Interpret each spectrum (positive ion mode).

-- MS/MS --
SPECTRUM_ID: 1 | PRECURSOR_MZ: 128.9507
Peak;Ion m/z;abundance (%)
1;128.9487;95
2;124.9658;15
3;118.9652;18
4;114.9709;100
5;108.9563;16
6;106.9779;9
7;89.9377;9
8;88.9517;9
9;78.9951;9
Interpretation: Best ion formula, uncertain: C2H3Cl2O2+. This scan alone may not settle the call. Much of the strong signal is not assigned to this ion. RT = 623 s

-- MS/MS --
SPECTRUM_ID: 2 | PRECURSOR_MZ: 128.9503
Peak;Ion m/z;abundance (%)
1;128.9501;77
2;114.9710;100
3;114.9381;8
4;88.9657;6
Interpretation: The ion is C2H3Cl2O2+. This scan alone may not settle the call. Much of the strong signal is not assigned to this ion. RT = 624 s

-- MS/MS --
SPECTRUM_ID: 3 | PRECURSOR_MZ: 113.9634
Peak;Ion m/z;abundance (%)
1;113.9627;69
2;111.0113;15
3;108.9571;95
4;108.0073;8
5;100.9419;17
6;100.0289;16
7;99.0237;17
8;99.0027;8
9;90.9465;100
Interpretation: Reads as inorganic or metal-containing ion. RT = 624 s

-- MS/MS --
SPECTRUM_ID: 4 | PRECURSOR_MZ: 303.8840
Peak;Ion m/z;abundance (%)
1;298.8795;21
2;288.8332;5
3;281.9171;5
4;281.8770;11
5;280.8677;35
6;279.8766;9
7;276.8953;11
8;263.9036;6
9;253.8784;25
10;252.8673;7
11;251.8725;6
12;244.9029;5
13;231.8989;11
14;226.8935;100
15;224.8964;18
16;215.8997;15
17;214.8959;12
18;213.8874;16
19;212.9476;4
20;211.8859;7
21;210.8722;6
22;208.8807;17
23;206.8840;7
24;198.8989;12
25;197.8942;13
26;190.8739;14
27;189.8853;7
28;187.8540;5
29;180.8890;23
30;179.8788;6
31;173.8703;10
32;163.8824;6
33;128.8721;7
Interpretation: Reads as inorganic or metal-containing ion. RT = 626 s

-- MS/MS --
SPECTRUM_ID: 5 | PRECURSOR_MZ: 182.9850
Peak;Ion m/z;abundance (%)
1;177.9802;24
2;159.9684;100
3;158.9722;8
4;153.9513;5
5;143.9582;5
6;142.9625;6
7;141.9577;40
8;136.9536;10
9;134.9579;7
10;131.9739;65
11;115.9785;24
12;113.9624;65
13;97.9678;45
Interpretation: Reads as inorganic or metal-containing ion. RT = 625 s

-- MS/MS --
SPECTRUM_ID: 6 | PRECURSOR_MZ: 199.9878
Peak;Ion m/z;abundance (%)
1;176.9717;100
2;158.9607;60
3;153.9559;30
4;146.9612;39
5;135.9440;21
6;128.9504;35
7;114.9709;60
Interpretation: Reads as inorganic or metal-containing ion. RT = 623 s

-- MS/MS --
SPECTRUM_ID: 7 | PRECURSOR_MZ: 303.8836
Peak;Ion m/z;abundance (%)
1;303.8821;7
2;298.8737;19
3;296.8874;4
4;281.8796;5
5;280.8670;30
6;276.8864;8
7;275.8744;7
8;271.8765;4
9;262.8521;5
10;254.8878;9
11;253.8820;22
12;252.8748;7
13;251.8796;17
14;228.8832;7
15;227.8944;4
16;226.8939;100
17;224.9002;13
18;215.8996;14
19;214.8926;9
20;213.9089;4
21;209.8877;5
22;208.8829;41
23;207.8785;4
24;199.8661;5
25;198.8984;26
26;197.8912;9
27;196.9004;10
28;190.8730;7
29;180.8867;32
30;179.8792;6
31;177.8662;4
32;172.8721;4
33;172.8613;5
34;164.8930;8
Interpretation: Best ion formula, uncertain: C4H5Cl2KNO6S+. This scan alone may not settle the call. Much of the strong signal is not assigned to this ion. RT = 625 s

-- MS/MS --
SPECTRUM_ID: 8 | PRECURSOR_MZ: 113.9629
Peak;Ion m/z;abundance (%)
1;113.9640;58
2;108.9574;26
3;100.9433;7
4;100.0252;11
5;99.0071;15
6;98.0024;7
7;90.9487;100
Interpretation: Reads as inorganic or metal-containing ion. RT = 624 s

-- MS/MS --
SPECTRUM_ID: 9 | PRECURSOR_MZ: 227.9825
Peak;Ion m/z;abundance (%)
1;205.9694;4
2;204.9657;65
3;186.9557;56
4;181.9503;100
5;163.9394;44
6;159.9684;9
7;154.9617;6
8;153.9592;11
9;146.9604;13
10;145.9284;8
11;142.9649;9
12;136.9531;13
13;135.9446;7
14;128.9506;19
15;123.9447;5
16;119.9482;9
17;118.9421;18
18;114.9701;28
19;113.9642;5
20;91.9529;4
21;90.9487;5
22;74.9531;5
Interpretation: Reads as inorganic or metal-containing ion. RT = 623 s

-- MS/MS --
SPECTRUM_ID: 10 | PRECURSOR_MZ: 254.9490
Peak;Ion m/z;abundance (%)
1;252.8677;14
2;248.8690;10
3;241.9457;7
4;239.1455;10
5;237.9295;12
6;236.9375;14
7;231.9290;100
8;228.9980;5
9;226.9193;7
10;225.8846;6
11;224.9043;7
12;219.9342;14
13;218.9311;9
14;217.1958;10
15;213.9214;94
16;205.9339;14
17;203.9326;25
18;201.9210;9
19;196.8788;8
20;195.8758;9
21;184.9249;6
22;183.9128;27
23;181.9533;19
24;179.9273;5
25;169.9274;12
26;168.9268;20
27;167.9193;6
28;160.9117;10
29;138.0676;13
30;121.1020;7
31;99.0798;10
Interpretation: Best ion formula, uncertain: C7H6Cl3N2O2+. Much of the strong signal is not assigned to this ion. RT = 626 s

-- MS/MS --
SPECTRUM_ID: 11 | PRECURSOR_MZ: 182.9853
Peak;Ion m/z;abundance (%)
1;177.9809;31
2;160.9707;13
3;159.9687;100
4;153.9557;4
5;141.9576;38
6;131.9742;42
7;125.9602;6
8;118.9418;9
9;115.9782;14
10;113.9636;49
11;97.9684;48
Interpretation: Reads as inorganic or metal-containing ion. RT = 624 s

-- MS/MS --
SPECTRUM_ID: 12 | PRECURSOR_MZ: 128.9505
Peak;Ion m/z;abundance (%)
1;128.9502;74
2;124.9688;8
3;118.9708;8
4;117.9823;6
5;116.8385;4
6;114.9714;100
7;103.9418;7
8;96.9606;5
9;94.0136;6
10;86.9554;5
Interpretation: The ion is C2H3Cl2O2+. This scan alone may not settle the call. Much of the strong signal is not assigned to this ion. RT = 626 s

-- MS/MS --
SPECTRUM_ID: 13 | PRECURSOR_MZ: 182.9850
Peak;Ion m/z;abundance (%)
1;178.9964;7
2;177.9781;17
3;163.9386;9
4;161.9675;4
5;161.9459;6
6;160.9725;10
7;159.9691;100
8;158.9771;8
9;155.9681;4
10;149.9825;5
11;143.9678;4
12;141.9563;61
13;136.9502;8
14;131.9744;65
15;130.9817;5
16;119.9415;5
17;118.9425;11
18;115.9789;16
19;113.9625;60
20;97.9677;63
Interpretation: Reads as inorganic or metal-containing ion. RT = 624 s

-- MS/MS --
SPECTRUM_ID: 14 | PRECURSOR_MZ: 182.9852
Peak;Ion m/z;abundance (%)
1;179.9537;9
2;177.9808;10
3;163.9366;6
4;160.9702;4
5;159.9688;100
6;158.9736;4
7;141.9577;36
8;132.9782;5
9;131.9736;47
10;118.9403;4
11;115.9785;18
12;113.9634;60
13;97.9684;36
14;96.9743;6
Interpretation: Reads as inorganic or metal-containing ion. RT = 626 s

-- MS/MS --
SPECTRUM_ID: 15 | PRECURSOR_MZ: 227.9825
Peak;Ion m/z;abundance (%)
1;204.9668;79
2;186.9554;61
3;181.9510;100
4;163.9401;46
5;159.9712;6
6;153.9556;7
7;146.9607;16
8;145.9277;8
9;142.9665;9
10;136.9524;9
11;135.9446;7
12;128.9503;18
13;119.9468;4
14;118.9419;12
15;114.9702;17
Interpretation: Reads as inorganic or metal-containing ion. RT = 624 s

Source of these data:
Species: Homo sapiens
MS platform: maXis
Preparation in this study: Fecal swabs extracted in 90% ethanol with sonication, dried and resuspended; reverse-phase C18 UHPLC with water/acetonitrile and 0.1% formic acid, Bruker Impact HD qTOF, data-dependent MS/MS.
Sample metadata: material: feces (swab extract); extract: 90% ethanol
Study: AMG 500 09202016
